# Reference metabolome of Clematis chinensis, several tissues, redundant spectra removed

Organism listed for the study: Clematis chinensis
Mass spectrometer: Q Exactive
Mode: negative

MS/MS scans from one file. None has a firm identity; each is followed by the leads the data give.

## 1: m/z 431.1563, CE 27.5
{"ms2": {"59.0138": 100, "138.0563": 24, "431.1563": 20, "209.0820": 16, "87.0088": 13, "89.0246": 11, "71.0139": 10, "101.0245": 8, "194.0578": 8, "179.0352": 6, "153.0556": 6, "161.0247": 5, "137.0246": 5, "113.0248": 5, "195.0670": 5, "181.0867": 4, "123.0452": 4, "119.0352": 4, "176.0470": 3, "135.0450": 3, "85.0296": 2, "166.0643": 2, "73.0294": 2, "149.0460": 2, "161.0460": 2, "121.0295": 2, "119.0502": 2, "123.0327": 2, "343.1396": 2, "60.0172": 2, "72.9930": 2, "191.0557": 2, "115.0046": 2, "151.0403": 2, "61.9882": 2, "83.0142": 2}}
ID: Tentatively Syringin, COc1cc(C=CCO)cc(OC)c1OC1OC(CO)C(O)C(O)C1O or a related isomer (C17H24O9, [M+CH3COO]-). Estimated probability 0.67.
Possible structures for C17H24O9 [M+CH3COO]- (probability): Syringin, COc1cc(C=CCO)cc(OC)c1OC1OC(CO)C(O)C(O)C1O: 0.67 | COc1ccc(C=CCO)c(OC)c1OC1OC(CO)C(O)C(O)C1O: 0.05 | COc1cc(C=CCO)c(OC)c(OC2OC(CO)C(O)C(O)C2O)c1: 0.04 | not listed: 0.24
Peaks: 431.1563 C19H27O11- precursor | 209.0820 C11H13O4- | 195.0670 C10H11O4- | 181.0867 C10H13O3- | 179.0352 C9H7O4- | 161.0247 C9H5O3- | 153.0556 C8H9O3- | 137.0246 C7H5O3- | 113.0248 C5H5O3- | 101.0245 C4H5O3- | 89.0246 C3H5O3- | 87.0088 C3H3O3- | 71.0139 C3H3O2- | 59.0138 C2H3O2-

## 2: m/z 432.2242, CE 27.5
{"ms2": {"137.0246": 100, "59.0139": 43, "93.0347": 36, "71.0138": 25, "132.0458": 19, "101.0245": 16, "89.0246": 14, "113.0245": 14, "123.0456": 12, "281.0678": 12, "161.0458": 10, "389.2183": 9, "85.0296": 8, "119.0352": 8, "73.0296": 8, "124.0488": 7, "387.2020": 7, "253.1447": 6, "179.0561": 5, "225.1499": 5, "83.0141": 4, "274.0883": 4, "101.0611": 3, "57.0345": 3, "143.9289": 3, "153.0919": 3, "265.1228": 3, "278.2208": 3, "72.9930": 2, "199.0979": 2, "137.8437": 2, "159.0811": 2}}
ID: Fragments with one fitting formula: 123.0456 C7H7O2-, 113.0245 C5H5O3-, 101.0245 C4H5O3-, 93.0347 C6H5O-, 89.0246 C3H5O3-, 85.0296 C4H5O2-, 73.0296 C3H5O2-, 71.0138 C3H3O2-, 59.0139 C2H3O2-. No confident formula. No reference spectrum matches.

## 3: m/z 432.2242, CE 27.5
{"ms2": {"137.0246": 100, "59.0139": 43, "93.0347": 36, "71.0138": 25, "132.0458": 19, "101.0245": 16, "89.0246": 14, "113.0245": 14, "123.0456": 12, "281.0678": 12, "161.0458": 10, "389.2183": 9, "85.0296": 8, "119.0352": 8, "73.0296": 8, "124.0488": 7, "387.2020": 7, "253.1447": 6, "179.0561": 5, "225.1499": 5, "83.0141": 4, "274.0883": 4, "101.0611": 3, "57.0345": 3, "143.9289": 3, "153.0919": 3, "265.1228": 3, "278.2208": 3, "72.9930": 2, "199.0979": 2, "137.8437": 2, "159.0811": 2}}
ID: Fragments with one fitting formula: 123.0456 C7H7O2-, 113.0245 C5H5O3-, 101.0245 C4H5O3-, 93.0347 C6H5O-, 89.0246 C3H5O3-, 85.0296 C4H5O2-, 73.0296 C3H5O2-, 71.0138 C3H3O2-, 59.0139 C2H3O2-. No confident formula. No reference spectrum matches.

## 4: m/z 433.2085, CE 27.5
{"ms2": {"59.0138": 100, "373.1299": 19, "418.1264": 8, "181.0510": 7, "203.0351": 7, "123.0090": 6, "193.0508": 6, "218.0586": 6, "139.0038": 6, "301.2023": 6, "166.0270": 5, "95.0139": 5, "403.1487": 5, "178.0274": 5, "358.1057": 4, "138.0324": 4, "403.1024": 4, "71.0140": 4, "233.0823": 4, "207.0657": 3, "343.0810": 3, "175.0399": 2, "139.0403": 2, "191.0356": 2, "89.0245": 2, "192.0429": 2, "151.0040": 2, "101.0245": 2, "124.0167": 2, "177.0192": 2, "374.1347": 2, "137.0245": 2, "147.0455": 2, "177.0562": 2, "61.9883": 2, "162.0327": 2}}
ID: Ion formula probably C20H33O10-. Estimated probability 0.78.
Peaks: 301.2023 C16H29O5- loss of C4H4O5 | 203.0351 C11H7O4- | 193.0508 C10H9O4- | 181.0510 C9H9O4- | 95.0139 C5H3O2- | 59.0138 C2H3O2-

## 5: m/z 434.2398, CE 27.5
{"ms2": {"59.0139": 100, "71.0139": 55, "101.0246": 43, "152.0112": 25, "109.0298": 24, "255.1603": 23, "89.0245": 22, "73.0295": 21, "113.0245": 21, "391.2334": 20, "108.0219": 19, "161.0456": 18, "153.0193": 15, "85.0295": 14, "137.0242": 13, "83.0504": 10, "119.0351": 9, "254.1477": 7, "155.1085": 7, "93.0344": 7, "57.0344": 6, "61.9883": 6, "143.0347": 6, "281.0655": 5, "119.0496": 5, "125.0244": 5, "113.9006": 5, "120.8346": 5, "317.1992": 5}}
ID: Ion formula probably C20H36NO9-. Estimated probability 0.79.
Peaks: 391.2334 C19H35O8- loss of HNCO | 255.1603 C14H23O4- loss of C6H13NO5 | 161.0456 C6H9O5- | 155.1085 C9H15O2- | 153.0193 C7H5O4- | 152.0112 C7H4O4-• | 143.0347 C6H7O4- | 137.0242 C7H5O3- | 125.0244 C6H5O3- | 119.0496 C8H7O- | 119.0351 C4H7O4- | 113.0245 C5H5O3- | 109.0298 C6H5O2- | 108.0219 C6H4O2-• | 101.0246 C4H5O3- | 93.0344 C6H5O- | 89.0245 C3H5O3- | 85.0295 C4H5O2- | 83.0504 C5H7O- | 73.0295 C3H5O2- | 71.0139 C3H3O2- | 59.0139 C2H3O2- | 57.0344 C3H5O-

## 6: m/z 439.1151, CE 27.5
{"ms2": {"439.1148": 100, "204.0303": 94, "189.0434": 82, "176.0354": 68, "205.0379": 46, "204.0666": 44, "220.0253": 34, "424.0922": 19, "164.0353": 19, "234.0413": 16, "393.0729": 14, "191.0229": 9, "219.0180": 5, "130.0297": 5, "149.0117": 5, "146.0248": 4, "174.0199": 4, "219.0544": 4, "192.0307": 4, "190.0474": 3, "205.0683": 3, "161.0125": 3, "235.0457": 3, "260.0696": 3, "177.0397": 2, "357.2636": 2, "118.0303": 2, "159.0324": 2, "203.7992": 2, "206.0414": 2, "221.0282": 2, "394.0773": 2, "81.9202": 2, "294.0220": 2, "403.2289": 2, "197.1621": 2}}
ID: Ion formula probably C22H19N2O8-. Estimated probability 0.82.
Peaks: 439.1148 C22H19N2O8- precursor | 424.0922 C21H16N2O8-• | 393.0729 C20H13N2O7- loss of C2H6O | 234.0413 C11H8NO5- | 220.0253 C10H6NO5- | 205.0379 C10H7NO4-• | 204.0666 C11H10NO3- | 204.0303 C10H6NO4- | 189.0434 C10H7NO3-• | 176.0354 C9H6NO3- | 164.0353 C8H6NO3-

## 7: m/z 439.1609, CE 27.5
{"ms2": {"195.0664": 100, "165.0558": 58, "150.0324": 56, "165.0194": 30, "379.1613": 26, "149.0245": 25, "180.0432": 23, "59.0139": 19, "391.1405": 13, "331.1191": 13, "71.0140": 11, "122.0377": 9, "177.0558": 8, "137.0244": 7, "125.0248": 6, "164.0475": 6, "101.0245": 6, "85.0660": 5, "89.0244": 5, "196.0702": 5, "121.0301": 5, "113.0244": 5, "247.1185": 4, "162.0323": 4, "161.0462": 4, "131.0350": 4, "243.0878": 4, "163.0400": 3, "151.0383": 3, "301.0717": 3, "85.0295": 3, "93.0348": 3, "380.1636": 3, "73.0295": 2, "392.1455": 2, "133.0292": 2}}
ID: Tentatively COc1cc(C(O)C(CO)Oc2c(OC)cc(C(O)C(O)CO)cc2OC)ccc1O (C21H28O10, [M-H]-). Estimated probability 0.63.
Possible structures for C21H28O10 [M-H]- (probability): COc1cc(C(O)C(CO)Oc2c(OC)cc(C(O)C(O)CO)cc2OC)ccc1O: 0.63 | not listed: 0.37
Peaks: 391.1405 C20H23O8- loss of CH4O2 | 331.1191 C18H19O6- loss of C3H8O4 | 247.1185 C11H19O6- loss of C10H8O4 | 195.0664 C10H11O4- | 180.0432 C9H8O4-• | 177.0558 C10H9O3- | 165.0558 C9H9O3- | 165.0194 C8H5O4- | 150.0324 C8H6O3-• | 149.0245 C8H5O3- | 137.0244 C7H5O3- | 125.0248 C6H5O3- | 121.0301 C7H5O2- | 113.0244 C5H5O3- | 101.0245 C4H5O3- | 89.0244 C3H5O3- | 85.0660 C5H9O- | 71.0140 C3H3O2- | 59.0139 C2H3O2-

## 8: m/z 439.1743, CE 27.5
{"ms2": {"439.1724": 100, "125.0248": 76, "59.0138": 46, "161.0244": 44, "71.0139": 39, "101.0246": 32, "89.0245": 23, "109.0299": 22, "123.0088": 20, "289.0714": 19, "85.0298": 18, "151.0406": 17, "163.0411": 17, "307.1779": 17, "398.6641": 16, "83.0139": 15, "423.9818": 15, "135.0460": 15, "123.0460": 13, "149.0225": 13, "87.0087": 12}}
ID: Fragments with one fitting formula: 125.0248 C6H5O3-, 123.0460 C7H7O2-, 109.0299 C6H5O2-, 101.0246 C4H5O3-, 89.0245 C3H5O3-, 87.0087 C3H3O3-, 85.0298 C4H5O2-, 83.0139 C4H3O2-, 71.0139 C3H3O2-, 59.0138 C2H3O2-. No confident formula. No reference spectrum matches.

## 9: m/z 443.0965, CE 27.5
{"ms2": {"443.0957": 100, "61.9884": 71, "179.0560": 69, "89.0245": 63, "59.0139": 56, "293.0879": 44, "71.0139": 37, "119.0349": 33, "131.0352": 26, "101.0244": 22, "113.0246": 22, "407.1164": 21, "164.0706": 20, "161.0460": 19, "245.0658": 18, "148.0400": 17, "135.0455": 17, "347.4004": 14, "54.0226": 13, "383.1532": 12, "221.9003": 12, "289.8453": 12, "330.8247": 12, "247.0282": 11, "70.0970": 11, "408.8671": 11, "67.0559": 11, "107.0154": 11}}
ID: Ion formula probably C16H24ClO12-. Estimated probability 0.59.
Peaks: 443.0957 C16H24ClO12- precursor | 293.0879 C11H17O9- loss of C5H7ClO3 | 179.0560 C6H11O6- | 161.0460 C6H9O5- | 135.0455 C8H7O2- | 131.0352 C5H7O4- | 119.0349 C4H7O4- | 113.0246 C5H5O3- | 101.0244 C4H5O3- | 89.0245 C3H5O3- | 71.0139 C3H3O2- | 67.0559 C5H7- | 59.0139 C2H3O2-

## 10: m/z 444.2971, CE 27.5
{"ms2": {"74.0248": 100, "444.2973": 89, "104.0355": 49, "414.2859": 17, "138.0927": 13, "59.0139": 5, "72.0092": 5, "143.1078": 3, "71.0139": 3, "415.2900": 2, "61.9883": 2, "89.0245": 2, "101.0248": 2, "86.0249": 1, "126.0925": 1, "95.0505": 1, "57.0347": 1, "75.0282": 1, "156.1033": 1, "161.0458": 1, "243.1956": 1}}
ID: Ion formula probably C23H42NO7-. Estimated probability 0.51.
Peaks: 444.2973 C23H42NO7- precursor | 414.2859 C22H40NO6- loss of CH2O | 138.0927 C8H12NO- | 104.0355 C3H6NO3- | 74.0248 C2H4NO2- | 72.0092 C2H2NO2- | 59.0139 C2H3O2-

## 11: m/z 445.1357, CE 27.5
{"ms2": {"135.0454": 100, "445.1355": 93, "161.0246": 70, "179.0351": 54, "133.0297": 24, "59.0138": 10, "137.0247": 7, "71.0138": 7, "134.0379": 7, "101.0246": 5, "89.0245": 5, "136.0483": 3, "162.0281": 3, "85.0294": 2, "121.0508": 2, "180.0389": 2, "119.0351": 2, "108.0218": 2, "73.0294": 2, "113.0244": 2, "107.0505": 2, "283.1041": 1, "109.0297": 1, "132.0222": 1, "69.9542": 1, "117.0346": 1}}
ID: Tentatively O=C(C=Cc1ccc(O)c(O)c1)OCC1OC(OCC(O)C(O)CO)C(O)C(O)C1O or a related isomer (C19H26O12, [M-H]-). Estimated probability 0.51.
Possible structures for C19H26O12 [M-H]- (probability): O=C(C=Cc1ccc(O)c(O)c1)OCC1OC(OCC(O)C(O)CO)C(O)C(O)C1O: 0.14 | O=C(C=Cc1ccc(O)c(O)c1)OC1C(O)C(CO)OC(OCC(O)C(O)CO)C1O (in silico): 0.03 | O=C(C=Cc1ccc(O)c(O)c1)OCC(O)C(O)COC1OC(CO)C(O)C(O)C1O (in silico): 0.03 | not listed: 0.80
Peaks: 445.1355 C19H25O12- precursor | 179.0351 C9H7O4- | 161.0246 C9H5O3- | 137.0247 C7H5O3- | 135.0454 C8H7O2- | 133.0297 C8H5O2- | 101.0246 C4H5O3- | 89.0245 C3H5O3- | 71.0138 C3H3O2- | 59.0138 C2H3O2-

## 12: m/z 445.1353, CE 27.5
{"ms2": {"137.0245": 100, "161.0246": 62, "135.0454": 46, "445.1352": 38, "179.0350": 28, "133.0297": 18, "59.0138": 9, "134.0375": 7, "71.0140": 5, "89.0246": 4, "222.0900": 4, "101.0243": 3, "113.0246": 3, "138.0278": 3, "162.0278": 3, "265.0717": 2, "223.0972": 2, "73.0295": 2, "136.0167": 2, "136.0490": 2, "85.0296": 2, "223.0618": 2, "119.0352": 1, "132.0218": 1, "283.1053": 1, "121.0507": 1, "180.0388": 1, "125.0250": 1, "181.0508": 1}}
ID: Tentatively O=C(C=Cc1ccc(O)c(O)c1)OCC1OC(OCC(O)C(O)CO)C(O)C(O)C1O or a related isomer (C19H26O12, [M-H]-). Estimated probability 0.50.
Possible structures for C19H26O12 [M-H]- (probability): O=C(C=Cc1ccc(O)c(O)c1)OCC1OC(OCC(O)C(O)CO)C(O)C(O)C1O: 0.13 | O=C(C=Cc1ccc(O)c(O)c1)OC1C(O)C(CO)OC(OCC(O)C(O)CO)C1O (in silico): 0.03 | O=C(C=Cc1ccc(O)c(O)c1)OCC(O)C(O)COC1OC(CO)C(O)C(O)C1O (in silico): 0.03 | not listed: 0.81
Peaks: 445.1352 C19H25O12- precursor | 179.0350 C9H7O4- | 161.0246 C9H5O3- | 137.0245 C7H5O3- | 135.0454 C8H7O2- | 133.0297 C8H5O2- | 89.0246 C3H5O3- | 71.0140 C3H3O2- | 59.0138 C2H3O2-

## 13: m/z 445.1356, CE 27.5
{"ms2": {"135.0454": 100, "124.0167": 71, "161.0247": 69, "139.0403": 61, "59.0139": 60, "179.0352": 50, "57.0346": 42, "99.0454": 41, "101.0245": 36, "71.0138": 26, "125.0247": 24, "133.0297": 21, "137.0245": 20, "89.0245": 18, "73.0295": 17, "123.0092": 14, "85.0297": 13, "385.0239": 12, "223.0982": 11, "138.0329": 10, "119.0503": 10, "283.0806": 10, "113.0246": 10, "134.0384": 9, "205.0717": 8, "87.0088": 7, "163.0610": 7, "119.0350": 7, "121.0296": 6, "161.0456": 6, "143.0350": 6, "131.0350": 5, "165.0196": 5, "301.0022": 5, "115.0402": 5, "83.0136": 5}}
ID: Tentative formulas, best first: C19H25O12- (97% of fragment height). The first would be C19H26O12 as [M-H]-. Assuming C19H25O12-: main product ions: 223.0982 C12H15O4-, 205.0717 C8H13O6-, 179.0352 C9H7O4-, 165.0196 C8H5O4-, 163.0610 C6H11O5-, 161.0456 C6H9O5-, 161.0247 C9H5O3-, 143.0350 C6H7O4-, 139.0403 C7H7O3-, 137.0245 C7H5O3-, 135.0454 C8H7O2-, 133.0297 C8H5O2-, 131.0350 C5H7O4-, 125.0247 C6H5O3-, 121.0296 C7H5O2-, 119.0503 C8H7O-, 119.0350 C4H7O4-, 115.0402 C5H7O3-, 113.0246 C5H5O3-, 101.0245 C4H5O3-, 99.0454 C5H7O2-, 89.0245 C3H5O3-, 87.0088 C3H3O3-, 85.0297 C4H5O2-, 83.0136 C4H3O2-, 73.0295 C3H5O2-, 71.0138 C3H3O2-, 59.0139 C2H3O2-, 57.0346 C3H5O-. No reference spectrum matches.

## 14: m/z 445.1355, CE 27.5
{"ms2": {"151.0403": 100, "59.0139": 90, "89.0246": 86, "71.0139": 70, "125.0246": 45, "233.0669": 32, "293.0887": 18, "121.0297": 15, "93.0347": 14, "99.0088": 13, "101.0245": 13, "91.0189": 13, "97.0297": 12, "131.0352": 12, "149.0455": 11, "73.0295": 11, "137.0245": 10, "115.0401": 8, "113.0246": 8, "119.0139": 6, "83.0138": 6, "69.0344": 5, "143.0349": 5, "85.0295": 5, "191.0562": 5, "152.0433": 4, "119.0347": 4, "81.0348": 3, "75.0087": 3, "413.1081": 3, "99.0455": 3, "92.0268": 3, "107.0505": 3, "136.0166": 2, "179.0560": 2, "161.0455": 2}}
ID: Tentatively COC(=O)c1ccccc1OC1OC(COC2OCC(O)(CO)C2O)C(O)C(O)C1O or a related isomer (C19H26O12, [M-H]-). Estimated probability 0.51.
Possible structures for C19H26O12 [M-H]- (probability): COC(=O)c1ccccc1OC1OC(COC2OCC(O)(CO)C2O)C(O)C(O)C1O: 0.26 | Gaultherin, COC(=O)c1ccccc1OC1OC(COC2OCC(O)C(O)C2O)C(O)C(O)C1O: 0.09 | not listed: 0.65
Peaks: 293.0887 C11H17O9- loss of C8H8O3 | 233.0669 C9H13O7- | 191.0562 C7H11O6- | 151.0403 C8H7O3- | 149.0455 C5H9O5- | 143.0349 C6H7O4- | 137.0245 C7H5O3- | 131.0352 C5H7O4- | 125.0246 C6H5O3- | 121.0297 C7H5O2- | 115.0401 C5H7O3- | 113.0246 C5H5O3- | 101.0245 C4H5O3- | 99.0088 C4H3O3- | 97.0297 C5H5O2- | 93.0347 C6H5O- | 89.0246 C3H5O3- | 85.0295 C4H5O2- | 83.0138 C4H3O2- | 73.0295 C3H5O2- | 71.0139 C3H3O2- | 69.0344 C4H5O- | 59.0139 C2H3O2-

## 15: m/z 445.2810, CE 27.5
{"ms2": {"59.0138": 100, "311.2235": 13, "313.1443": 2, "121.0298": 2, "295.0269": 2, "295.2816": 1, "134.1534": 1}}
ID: Ion formula probably C23H41O8-. Estimated probability 0.73.
Peaks: 311.2235 C18H31O4- loss of C5H10O4 | 59.0138 C2H3O2-

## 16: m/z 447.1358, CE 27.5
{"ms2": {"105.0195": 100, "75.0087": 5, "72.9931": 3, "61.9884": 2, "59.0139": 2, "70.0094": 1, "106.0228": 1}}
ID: Fragments with one fitting formula: 105.0195 C3H5O4-. Tentative formulas, best first: C25H20FN2O5- (100% of fragment height). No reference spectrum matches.
